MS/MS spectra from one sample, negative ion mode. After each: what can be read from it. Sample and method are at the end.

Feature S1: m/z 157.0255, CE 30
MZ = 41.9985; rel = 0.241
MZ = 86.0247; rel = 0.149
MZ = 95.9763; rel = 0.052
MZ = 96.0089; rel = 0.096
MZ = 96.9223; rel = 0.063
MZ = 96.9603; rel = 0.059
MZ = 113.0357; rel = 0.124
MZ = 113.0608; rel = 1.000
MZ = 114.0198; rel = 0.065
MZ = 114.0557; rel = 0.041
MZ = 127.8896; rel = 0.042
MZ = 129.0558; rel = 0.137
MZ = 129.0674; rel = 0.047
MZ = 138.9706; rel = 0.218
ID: Low-mass fragments fit 114.0198 C4H4NO3-, 113.0357 C4H5N2O2-, 96.0089 C4H2NO2-, 86.0247 C3H4NO2-. The spectrum may be mixed. RT = 81 s

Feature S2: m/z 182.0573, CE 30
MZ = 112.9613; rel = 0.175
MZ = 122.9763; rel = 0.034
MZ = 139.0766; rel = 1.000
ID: Tentative composition C7H8N3O3-. Another ion of the same compound would help confirm this. Some main peaks are unassigned, so the spectrum may be mixed. The spectrum may be mixed. RT = 81 s

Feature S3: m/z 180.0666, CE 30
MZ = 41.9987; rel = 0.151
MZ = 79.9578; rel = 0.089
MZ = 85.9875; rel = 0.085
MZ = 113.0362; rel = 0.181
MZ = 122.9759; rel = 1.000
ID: Tentative composition C9H10NO3-. Some main peaks are unassigned, so the spectrum may be mixed. The spectrum may be mixed. RT = 81 s

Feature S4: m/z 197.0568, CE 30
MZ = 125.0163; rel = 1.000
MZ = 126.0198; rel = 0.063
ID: Tentative composition C8H9N2O4-. Another ion of the same compound would help confirm this. Some main peaks are unassigned, so the spectrum may be mixed. The spectrum may be mixed. RT = 81 s

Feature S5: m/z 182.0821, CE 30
MZ = 112.9610; rel = 0.146
MZ = 139.0763; rel = 1.000; ann = C8H11O2- (loss of HNCO)
ID: Ion C9H12NO3-, likely [M-H]- of C9H13NO3; structure open. The spectrum may be mixed. RT = 81 s

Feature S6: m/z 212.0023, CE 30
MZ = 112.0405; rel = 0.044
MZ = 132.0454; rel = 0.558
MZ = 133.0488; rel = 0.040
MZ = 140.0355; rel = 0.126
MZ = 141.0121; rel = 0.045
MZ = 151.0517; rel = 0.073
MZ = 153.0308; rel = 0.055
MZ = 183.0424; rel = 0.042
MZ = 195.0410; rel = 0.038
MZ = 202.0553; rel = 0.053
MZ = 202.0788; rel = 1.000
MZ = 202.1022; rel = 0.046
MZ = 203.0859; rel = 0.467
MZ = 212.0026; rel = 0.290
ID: Ion C8H6NO4S-, likely [M-H]- of C8H7NO4S; structure open. Some main peaks are unassigned, so the spectrum may be mixed. The spectrum may be mixed. RT = 81 s

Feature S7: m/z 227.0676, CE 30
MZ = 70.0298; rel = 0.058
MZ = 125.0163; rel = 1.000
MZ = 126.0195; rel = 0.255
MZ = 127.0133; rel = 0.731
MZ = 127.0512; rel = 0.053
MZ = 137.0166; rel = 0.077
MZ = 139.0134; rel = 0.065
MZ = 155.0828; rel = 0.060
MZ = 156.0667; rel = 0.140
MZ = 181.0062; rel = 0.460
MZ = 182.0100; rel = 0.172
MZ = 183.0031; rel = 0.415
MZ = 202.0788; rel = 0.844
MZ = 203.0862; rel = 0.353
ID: Low-mass fragments fit 156.0667 C7H10NO3-, 155.0828 C7H11N2O2-, 127.0512 C5H7N2O2-, 70.0298 C3H4NO-. The spectrum may be mixed. RT = 82 s

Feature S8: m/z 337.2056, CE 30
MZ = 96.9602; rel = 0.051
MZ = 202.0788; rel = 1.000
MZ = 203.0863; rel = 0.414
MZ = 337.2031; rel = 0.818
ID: Probably not a sample metabolite as such: calcium adduct ion, CaC18H33O3-. RT = 82 s

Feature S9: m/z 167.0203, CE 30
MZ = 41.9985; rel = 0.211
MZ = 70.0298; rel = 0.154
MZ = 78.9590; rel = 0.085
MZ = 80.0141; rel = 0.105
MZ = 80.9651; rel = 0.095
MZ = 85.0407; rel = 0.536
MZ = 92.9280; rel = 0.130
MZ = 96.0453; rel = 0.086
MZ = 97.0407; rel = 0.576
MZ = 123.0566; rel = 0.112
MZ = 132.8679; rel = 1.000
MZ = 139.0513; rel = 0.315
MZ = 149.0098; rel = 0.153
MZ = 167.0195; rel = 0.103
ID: Low-mass fragments fit 96.0453 C5H6NO-. The spectrum may be mixed. RT = 82 s

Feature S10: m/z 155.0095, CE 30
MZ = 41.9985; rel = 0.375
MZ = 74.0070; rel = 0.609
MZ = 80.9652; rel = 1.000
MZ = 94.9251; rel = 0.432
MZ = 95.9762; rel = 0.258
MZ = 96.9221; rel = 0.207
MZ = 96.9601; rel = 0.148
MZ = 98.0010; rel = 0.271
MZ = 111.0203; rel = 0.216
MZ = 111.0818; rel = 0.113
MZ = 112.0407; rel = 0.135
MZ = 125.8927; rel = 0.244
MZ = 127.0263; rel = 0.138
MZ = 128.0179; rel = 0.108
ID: Low-mass fragments fit 111.0203 C4H3N2O2-. The spectrum may be mixed. RT = 82 s

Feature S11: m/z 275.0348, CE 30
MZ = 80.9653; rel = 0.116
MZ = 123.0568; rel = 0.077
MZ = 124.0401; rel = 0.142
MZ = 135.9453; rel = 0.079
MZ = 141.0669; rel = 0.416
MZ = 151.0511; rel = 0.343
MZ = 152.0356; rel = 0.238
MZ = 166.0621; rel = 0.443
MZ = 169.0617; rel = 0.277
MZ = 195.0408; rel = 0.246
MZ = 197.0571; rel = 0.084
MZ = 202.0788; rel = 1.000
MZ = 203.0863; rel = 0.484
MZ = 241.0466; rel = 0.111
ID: Mass differences fit H2S to 241.0466. Low-mass fragments fit 169.0617 C7H9N2O3-, 141.0669 C6H9N2O2-, 124.0401 C6H6NO2-, 123.0568 C6H7N2O-. RT = 82 s

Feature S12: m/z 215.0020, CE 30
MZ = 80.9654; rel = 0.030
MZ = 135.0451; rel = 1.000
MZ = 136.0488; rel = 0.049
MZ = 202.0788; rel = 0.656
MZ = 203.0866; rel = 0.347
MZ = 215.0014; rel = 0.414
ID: Ion C8H7O5S-, likely [M-H]- of C8H8O5S; structure open. RT = 82 s

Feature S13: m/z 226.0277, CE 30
MZ = 57.9757; rel = 0.056
MZ = 78.9590; rel = 0.472; ann = CClO2- (loss of C9H9NO)
MZ = 97.0410; rel = 0.089
MZ = 125.0164; rel = 0.871; ann = C7H6Cl- (loss of C3H3NO3)
MZ = 137.0164; rel = 0.100; ann = C8H6Cl- (loss of C2H3NO3)
MZ = 139.0518; rel = 0.061
MZ = 144.0241; rel = 0.085
MZ = 155.0829; rel = 0.068
MZ = 181.0062; rel = 0.499; ann = C9H6ClO2- (loss of CH3NO)
MZ = 202.0788; rel = 1.000
MZ = 203.0863; rel = 0.473
MZ = 208.9764; rel = 0.231
MZ = 209.9768; rel = 0.090
MZ = 226.0294; rel = 0.075; ann = C10H9ClNO3- precursor
ID: Ion C10H9ClNO3-, likely [M-H]- of C10H10ClNO3; structure open. RT = 83 s

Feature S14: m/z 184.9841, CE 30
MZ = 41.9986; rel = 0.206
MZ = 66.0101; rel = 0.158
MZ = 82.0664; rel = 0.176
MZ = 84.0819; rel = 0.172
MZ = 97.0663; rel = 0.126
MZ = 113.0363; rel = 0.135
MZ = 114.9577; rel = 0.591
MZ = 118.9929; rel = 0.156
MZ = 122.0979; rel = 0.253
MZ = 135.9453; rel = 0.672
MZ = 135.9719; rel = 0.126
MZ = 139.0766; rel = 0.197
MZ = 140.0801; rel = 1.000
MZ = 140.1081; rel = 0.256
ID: No annotation. RT = 84 s

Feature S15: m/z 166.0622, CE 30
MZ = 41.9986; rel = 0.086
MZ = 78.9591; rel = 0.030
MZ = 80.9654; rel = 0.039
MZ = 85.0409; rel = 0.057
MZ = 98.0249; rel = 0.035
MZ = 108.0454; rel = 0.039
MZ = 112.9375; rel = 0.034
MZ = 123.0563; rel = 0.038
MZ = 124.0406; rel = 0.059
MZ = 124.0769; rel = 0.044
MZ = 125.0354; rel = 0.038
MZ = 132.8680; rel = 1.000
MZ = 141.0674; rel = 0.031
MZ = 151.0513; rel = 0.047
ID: Ion formula C7H8N3O2-; adduct and structure open. This scan alone may not settle the call. Some main peaks are unassigned, so the spectrum may be mixed. RT = 84 s

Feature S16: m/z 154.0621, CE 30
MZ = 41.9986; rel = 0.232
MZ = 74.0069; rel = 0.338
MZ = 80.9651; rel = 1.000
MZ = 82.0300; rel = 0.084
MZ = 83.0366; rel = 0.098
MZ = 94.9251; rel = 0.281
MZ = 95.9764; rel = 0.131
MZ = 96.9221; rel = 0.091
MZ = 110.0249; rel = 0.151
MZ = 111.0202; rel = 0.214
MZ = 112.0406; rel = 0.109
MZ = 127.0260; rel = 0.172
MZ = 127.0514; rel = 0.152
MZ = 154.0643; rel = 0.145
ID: Low-mass fragments fit 127.0514 C5H7N2O2-, 112.0406 C5H6NO2-, 111.0202 C4H3N2O2-, 110.0249 C5H4NO2-, 82.0300 C4H4NO-. The spectrum may be mixed. RT = 84 s

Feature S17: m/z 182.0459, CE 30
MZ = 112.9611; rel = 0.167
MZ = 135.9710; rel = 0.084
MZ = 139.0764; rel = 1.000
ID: Tentative composition C8H8NO4-. Some main peaks are unassigned, so the spectrum may be mixed. The spectrum may be mixed. RT = 85 s

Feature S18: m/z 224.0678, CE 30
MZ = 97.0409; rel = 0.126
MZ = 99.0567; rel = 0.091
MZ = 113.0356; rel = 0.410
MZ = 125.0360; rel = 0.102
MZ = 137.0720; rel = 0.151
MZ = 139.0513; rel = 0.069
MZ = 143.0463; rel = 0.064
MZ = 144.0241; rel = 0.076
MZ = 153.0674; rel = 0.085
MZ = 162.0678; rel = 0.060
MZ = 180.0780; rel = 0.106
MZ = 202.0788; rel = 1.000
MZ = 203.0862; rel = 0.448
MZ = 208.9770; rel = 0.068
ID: Ion C9H10N3O4-, likely [M-H]- of C9H11N3O4; structure open. Some main peaks are unassigned, so the spectrum may be mixed. RT = 85 s

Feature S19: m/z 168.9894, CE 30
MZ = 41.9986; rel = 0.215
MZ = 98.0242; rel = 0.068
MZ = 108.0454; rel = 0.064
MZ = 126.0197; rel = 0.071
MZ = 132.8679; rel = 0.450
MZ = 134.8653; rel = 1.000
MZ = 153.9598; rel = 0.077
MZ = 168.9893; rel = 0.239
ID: Unassigned. RT = 85 s

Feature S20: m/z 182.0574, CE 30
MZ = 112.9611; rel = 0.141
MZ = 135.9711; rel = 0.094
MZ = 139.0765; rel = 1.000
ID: Tentative composition C7H8N3O3-. Another ion of the same compound would help confirm this. Some main peaks are unassigned, so the spectrum may be mixed. The spectrum may be mixed. RT = 86 s

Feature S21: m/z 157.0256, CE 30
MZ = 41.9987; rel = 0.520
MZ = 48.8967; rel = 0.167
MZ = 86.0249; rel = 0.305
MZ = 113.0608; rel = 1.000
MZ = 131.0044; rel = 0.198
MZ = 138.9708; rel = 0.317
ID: Low-mass fragments fit 86.0249 C3H4NO2-. The spectrum may be mixed. RT = 86 s

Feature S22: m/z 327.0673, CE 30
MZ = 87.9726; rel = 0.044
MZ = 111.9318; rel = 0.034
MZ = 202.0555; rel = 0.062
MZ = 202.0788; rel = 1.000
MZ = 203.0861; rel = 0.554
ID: Candidate ion formulas, none certain: C18H12FO5- (score 0.57, explains 64%). Top candidate: [M-H]- of C18H13FO5. RT = 86 s

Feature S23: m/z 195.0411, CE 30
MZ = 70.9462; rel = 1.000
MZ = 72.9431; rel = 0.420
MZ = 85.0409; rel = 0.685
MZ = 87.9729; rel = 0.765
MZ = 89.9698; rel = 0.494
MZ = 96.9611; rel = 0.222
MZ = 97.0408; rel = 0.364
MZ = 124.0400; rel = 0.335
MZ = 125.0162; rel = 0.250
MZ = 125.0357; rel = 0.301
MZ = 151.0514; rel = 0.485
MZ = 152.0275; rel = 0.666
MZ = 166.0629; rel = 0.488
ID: Ion formula C8H7N2O4-; adduct and structure open. Another ion of the same compound would help confirm this. Some main peaks are unassigned, so the spectrum may be mixed. RT = 86 s

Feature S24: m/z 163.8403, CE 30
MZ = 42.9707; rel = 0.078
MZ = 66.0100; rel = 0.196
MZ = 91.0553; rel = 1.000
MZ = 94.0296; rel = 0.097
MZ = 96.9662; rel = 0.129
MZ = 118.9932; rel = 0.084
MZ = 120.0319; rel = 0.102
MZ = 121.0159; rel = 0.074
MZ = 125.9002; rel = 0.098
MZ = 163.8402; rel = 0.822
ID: No annotation. RT = 86 s

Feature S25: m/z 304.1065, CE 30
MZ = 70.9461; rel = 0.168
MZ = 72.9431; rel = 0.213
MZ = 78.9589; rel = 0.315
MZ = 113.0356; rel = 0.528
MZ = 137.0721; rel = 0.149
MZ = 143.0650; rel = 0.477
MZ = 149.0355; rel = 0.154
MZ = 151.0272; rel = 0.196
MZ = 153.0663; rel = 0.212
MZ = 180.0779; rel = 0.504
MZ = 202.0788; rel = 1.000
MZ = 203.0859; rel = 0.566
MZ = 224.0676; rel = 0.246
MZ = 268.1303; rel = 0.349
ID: Mass differences fit HCl to 268.1303. Low-mass fragments fit 137.0721 C7H9N2O-, 113.0356 C4H5N2O2-. RT = 86 s

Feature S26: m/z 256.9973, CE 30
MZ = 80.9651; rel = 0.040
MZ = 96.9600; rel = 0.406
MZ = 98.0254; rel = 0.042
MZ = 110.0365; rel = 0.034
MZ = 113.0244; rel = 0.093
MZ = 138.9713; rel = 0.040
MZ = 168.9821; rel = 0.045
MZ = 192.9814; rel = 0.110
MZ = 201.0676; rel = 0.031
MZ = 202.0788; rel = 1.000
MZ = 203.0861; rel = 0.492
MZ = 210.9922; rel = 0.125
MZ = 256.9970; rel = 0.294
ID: Ion formula C6H9O9S-; adduct and structure open. Some main peaks are unassigned, so the spectrum may be mixed. RT = 86 s

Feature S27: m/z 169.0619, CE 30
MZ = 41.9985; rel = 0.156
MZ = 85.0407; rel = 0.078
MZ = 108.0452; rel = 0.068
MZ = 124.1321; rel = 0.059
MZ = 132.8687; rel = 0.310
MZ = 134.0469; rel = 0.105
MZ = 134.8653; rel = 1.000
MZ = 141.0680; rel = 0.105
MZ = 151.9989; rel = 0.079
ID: Low-mass fragments fit 108.0452 C6H6NO-, 85.0407 C3H5N2O-. The spectrum may be mixed. RT = 87 s

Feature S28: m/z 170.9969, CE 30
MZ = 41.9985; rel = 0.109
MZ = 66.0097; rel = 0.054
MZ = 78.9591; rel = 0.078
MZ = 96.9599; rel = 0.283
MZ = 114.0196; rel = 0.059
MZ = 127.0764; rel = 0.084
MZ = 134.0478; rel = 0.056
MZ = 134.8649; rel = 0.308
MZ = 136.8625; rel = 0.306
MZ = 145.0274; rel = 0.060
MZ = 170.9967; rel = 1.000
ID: Ion formula C3H7O6S-; adduct and structure open. Another ion of the same compound would help confirm this. RT = 87 s

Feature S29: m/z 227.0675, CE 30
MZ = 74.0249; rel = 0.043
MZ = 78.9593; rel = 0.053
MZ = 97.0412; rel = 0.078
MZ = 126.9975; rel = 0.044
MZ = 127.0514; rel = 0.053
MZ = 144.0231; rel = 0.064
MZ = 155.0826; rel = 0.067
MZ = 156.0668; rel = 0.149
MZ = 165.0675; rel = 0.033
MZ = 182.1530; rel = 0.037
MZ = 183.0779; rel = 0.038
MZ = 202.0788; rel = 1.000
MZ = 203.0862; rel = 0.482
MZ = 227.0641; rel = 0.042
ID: Low-mass fragments fit 156.0668 C7H10NO3-, 155.0826 C7H11N2O2-, 127.0514 C5H7N2O2-. The spectrum may be mixed. RT = 87 s

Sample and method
MS platform: Thermo Orbitrap Exploris 120
Preparation in this study: Cells scraped in cold 80% methanol, sonicated, dried under nitrogen, reconstituted; HILIC (BEH Amide) negative-mode Orbitrap Exploris 120, m/z 70-1050, MS2 HCD; pooled QC injected every 10 runs.
Sample metadata: run type: pooled QC; material: Tumor cells; chromatography: HILIC; ACQUITY UPLC BEH Amide (150 x 2.1 mm, 1.7 μm)
Title: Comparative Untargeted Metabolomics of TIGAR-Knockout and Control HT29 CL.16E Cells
